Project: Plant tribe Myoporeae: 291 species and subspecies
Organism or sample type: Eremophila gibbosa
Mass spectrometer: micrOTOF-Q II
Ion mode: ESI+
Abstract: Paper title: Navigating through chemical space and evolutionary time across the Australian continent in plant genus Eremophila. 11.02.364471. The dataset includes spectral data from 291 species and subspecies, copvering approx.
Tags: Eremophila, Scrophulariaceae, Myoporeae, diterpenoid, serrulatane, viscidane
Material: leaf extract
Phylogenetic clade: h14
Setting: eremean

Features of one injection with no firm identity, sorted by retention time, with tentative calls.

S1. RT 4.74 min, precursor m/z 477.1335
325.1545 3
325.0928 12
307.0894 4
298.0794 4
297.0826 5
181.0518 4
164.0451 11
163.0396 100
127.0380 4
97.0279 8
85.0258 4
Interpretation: Ion formula probably C23H25O11+. This scan alone may not settle the call. (p = 0.55).
Peak assignments: 97.0279: C5H5O2+; 127.0380: C6H7O3+; 163.0396: C9H7O3+; 297.0826: C10H17O10+; 325.0928: C15H17O8+

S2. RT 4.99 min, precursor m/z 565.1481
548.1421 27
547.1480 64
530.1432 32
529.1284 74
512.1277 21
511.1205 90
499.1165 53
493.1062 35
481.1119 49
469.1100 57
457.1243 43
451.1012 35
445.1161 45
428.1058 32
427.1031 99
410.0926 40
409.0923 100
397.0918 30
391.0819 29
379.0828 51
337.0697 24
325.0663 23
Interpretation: The ion is C26H29O14+. Class: Flavonoids. (p = 1.00).
Peak assignments: 337.0697: C19H13O6+; 379.0828: C14H19O12+; 397.0918: C21H17O8+; 445.1161: C22H21O10+; 451.1012: C24H19O9+; 469.1100: C24H21O10+ (loss of C2H8O4); 481.1119: C25H21O10+ (loss of CH8O4); 511.1205: C26H23O11+ (loss of 3 H2O); 529.1284: C26H25O12+ (loss of 2 H2O); 547.1480: C26H27O13+ (loss of H2O)

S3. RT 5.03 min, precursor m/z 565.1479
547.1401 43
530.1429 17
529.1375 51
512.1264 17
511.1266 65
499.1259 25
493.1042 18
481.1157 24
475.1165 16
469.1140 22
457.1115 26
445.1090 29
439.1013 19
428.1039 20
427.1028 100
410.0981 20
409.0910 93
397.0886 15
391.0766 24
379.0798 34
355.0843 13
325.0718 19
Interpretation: Ion C26H29O14+, likely [M+H]+ of C26H28O14; structure open. This scan alone may not settle the call. (p = 0.88).
Peak assignments: 325.0718: C18H13O6+; 397.0886: C21H17O8+; 439.1013: C23H19O9+; 445.1090: C22H21O10+; 457.1115: C23H21O10+; 469.1140: C24H21O10+ (loss of C2H8O4); 481.1157: C25H21O10+ (loss of CH8O4); 499.1259: C25H23O11+ (loss of CH6O3); 511.1266: C26H23O11+ (loss of 3 H2O); 529.1375: C26H25O12+ (loss of 2 H2O); 547.1401: C26H27O13+ (loss of H2O)

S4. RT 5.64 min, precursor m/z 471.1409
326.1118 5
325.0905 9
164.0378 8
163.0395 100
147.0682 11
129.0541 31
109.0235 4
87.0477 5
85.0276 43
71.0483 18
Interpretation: Likely metal adduct ion. (p = 0.58)

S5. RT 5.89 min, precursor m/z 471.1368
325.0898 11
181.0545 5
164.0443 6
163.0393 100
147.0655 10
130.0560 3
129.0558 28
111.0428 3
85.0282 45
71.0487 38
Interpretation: Likely metal adduct ion. (p = 0.58)

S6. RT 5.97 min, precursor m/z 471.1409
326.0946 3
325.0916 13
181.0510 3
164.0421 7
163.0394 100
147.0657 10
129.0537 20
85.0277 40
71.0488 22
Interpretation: Likely metal adduct ion. (p = 0.58)

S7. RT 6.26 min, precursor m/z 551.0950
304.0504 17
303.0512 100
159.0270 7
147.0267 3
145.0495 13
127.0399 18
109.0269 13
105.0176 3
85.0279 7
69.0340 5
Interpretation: Tentatively Quercetin 3-O-malonylglucoside, O=C(O)CC(=O)OCC1OC(Oc2c(-c3ccc(O)c(O)c3)oc3cc(O)cc(O)c3c2=O)C(O)C(O)C1O or a related isomer (C24H22O15, [M+H]+). (p = 0.66).
Possible structures for C24H22O15 [M+H]+ (probability): Quercetin 3-O-malonylglucoside, O=C(O)CC(=O)OCC1OC(Oc2c(-c3ccc(O)c(O)c3)oc3cc(O)cc(O)c3c2=O)C(O)C(O)C1O (0.66); not listed (0.34)
Peak assignments: 69.0340: C4H5O+; 85.0279: C4H5O2+; 109.0269: C6H5O2+; 127.0399: C6H7O3+; 145.0495: C6H9O4+; 159.0270: C6H7O5+; 303.0512: C15H11O7+

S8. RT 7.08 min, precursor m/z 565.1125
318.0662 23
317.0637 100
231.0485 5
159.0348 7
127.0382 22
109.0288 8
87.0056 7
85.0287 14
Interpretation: Likely Isorhamnetin 3-(6''-malonylglucoside), COc1cc(-c2oc3cc(O)cc(O)c3c(=O)c2OC2OC(COC(=O)CC(=O)O)C(O)C(O)C2O)ccc1O or a close isomer (C25H24O15, [M+H]+). Class: Flavonoids. This scan alone may not settle the call. (p = 0.83).
Possible structures for C25H24O15 [M+H]+ (probability): Isorhamnetin 3-(6''-malonylglucoside), COc1cc(-c2oc3cc(O)cc(O)c3c(=O)c2OC2OC(COC(=O)CC(=O)O)C(O)C(O)C2O)ccc1O (0.44); not listed (0.56)
Peak assignments: 85.0287: C4H5O2+; 109.0288: C6H5O2+; 127.0382: C6H7O3+; 231.0485: C9H11O7+; 317.0637: C16H13O7+

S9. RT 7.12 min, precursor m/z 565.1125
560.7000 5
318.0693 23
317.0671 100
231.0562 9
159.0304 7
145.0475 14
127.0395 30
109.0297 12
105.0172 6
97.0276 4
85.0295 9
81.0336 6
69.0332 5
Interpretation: Tentatively COc1c(-c2ccc(O)c(O)c2)oc2cc(OC3OC(COC(=O)CC(=O)O)C(O)C(O)C3O)cc(O)c2c1=O or a related isomer (C25H24O15, [M+H]+). Class: Flavonoids. This scan alone may not settle the call. (p = 0.51).
Peak assignments: 69.0332: C4H5O+; 81.0336: C5H5O+; 85.0295: C4H5O2+; 105.0172: C3H5O4+; 109.0297: C6H5O2+; 127.0395: C6H7O3+; 145.0475: C6H9O4+; 159.0304: C6H7O5+; 317.0671: C16H13O7+

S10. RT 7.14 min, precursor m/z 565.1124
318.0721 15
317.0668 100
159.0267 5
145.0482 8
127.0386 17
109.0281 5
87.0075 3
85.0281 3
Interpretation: Tentatively COc1c(-c2ccc(O)c(O)c2)oc2cc(OC3OC(COC(=O)CC(=O)O)C(O)C(O)C3O)cc(O)c2c1=O or a related isomer (C25H24O15, [M+H]+). Class: Flavonoids. This scan alone may not settle the call. (p = 0.51).
Peak assignments: 109.0281: C6H5O2+; 127.0386: C6H7O3+; 145.0482: C6H9O4+; 159.0267: C6H7O5+; 317.0668: C16H13O7+

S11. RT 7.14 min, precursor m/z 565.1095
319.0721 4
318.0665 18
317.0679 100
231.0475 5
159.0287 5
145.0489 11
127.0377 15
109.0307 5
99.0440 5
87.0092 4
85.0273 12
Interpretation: Likely Isorhamnetin 3-(6''-malonylglucoside), COc1cc(-c2oc3cc(O)cc(O)c3c(=O)c2OC2OC(COC(=O)CC(=O)O)C(O)C(O)C2O)ccc1O or a close isomer (C25H24O15, [M+H]+). Class: Flavonoids. (p = 0.89).
Possible structures for C25H24O15 [M+H]+ (probability): Isorhamnetin 3-(6''-malonylglucoside), COc1cc(-c2oc3cc(O)cc(O)c3c(=O)c2OC2OC(COC(=O)CC(=O)O)C(O)C(O)C2O)ccc1O (0.47); not listed (0.53)
Peak assignments: 85.0273: C4H5O2+; 99.0440: C5H7O2+; 127.0377: C6H7O3+; 145.0489: C6H9O4+; 159.0287: C6H7O5+; 231.0475: C9H11O7+

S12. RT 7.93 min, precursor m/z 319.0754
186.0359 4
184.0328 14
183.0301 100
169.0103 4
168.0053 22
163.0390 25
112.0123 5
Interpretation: Ion C16H15O7+, likely [M+H]+ of C16H14O7; structure open. (p = 0.73).
Peak assignments: 163.0390: C9H7O3+; 183.0301: C8H7O5+

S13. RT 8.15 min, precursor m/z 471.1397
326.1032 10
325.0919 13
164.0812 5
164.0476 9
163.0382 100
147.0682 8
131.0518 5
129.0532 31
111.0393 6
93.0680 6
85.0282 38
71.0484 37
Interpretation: Likely metal adduct ion. (p = 0.58)

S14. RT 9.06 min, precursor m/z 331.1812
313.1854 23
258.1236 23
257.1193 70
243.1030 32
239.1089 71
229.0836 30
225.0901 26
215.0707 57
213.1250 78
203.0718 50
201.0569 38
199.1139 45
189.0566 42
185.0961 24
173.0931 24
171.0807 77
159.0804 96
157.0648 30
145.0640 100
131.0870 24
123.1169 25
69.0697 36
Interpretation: Likely calcium adduct ion: CaC15H31O5+. (p = 0.57)

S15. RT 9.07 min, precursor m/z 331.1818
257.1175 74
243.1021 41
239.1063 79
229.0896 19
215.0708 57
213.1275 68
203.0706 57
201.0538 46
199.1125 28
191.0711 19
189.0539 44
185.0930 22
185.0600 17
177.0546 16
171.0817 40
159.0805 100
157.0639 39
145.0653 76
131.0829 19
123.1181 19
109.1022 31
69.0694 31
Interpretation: Likely calcium adduct ion: CaC15H31O5+. (p = 0.57)

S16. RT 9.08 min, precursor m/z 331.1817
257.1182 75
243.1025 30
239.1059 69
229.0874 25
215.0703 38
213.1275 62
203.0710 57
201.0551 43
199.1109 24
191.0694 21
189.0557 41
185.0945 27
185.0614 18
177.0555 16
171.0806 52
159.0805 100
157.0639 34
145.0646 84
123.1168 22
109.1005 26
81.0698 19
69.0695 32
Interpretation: Likely calcium adduct ion: CaC15H31O5+. (p = 0.57)

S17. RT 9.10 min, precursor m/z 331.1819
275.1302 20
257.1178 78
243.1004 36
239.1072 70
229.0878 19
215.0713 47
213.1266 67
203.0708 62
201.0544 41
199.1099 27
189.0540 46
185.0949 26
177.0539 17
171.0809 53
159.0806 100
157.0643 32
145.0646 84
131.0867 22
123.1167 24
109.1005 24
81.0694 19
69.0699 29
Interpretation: Likely calcium adduct ion: CaC15H31O5+. (p = 0.57)

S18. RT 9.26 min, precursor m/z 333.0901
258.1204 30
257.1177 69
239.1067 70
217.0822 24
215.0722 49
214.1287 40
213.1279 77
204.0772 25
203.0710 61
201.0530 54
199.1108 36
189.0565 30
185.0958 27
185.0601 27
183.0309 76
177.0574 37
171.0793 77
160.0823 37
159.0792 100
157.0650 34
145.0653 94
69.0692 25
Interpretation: Likely calcium adduct ion: CaC12H21O8+. (p = 0.55)

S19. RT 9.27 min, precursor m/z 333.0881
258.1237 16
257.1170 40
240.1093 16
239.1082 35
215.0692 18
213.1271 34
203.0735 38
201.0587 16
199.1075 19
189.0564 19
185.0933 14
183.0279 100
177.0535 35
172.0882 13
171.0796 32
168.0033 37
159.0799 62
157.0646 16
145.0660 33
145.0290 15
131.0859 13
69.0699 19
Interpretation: Likely calcium adduct ion: CaC12H21O8+. (p = 0.55)

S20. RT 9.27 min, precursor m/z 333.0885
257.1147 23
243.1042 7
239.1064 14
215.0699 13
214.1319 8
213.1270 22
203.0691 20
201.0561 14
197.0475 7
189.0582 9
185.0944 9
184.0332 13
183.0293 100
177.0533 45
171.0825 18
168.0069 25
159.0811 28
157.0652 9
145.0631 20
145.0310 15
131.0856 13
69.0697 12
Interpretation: Likely calcium adduct ion: CaC12H21O8+. (p = 0.55)

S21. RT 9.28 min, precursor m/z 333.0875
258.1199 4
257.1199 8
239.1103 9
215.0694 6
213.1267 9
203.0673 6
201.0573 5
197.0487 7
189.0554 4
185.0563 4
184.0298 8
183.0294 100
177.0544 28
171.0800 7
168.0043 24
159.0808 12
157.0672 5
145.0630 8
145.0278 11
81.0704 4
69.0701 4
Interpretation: Likely calcium adduct ion: CaC12H21O8+. (p = 0.55)

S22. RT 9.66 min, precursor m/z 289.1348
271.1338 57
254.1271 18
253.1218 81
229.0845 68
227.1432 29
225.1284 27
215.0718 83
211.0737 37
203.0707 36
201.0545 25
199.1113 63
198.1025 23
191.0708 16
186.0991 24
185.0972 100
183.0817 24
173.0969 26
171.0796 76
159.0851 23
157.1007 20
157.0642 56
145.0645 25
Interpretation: Likely calcium adduct ion: CaC15H23NO2+. (p = 0.55)
